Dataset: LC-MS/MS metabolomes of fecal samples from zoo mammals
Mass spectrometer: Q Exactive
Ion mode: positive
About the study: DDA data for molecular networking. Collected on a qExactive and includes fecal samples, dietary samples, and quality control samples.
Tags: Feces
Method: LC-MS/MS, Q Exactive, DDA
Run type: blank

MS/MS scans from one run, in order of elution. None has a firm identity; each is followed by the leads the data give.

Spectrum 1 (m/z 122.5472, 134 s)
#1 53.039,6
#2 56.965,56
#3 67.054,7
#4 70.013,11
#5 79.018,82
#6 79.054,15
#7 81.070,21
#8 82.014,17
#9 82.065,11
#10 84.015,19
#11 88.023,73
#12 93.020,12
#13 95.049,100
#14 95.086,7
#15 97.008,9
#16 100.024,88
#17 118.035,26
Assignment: Not annotated.

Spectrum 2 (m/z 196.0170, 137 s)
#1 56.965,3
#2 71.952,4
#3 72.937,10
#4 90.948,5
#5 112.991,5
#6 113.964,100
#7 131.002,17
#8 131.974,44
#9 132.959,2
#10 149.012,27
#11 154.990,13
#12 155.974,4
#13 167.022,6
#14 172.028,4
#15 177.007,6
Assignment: Reads as inorganic or metal-containing ion. Confidence 0.80.

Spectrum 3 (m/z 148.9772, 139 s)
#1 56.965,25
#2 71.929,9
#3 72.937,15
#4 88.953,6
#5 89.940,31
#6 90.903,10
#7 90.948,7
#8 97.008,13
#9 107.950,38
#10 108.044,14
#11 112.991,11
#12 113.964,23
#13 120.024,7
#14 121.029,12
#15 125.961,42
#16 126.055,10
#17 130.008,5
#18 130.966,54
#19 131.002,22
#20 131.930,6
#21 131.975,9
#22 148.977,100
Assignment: Reads as inorganic or metal-containing ion. Confidence 0.80.

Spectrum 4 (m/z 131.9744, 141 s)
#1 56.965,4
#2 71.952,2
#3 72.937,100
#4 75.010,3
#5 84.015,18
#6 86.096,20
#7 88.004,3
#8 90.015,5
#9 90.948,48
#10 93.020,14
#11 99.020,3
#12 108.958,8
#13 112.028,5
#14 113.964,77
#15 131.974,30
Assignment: Reads as iron adduct ion (FeC2H6NO2+). Confidence 0.97.

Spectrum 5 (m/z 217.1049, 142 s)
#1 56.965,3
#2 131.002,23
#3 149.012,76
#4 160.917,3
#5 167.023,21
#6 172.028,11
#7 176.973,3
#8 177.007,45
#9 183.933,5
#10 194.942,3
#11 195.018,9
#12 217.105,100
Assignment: The ion is C8H18NaO5+. This ion alone may not settle the call. Some main peaks are unassigned, so the spectrum may be mixed.

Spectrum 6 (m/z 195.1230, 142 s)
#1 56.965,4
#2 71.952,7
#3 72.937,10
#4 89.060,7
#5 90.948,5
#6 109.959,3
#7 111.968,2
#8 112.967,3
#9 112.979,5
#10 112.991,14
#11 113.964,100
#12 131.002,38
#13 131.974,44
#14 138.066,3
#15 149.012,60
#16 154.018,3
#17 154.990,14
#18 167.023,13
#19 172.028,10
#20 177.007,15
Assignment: The ion is C8H19O5+. This scan alone may not settle the call. Some main peaks are unassigned, so the spectrum may be mixed.

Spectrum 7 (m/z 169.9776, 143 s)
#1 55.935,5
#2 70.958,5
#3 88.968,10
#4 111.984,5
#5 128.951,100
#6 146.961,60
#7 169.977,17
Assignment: Reads as inorganic or metal-containing ion. Confidence 0.80.

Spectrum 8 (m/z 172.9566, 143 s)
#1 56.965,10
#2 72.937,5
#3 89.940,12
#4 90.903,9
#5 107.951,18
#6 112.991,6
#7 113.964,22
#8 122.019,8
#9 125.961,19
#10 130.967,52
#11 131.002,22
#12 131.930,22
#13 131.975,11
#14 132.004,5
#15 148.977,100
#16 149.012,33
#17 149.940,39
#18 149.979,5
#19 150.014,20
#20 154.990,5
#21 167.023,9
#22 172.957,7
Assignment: Reads as inorganic or metal-containing ion. Confidence 0.80.
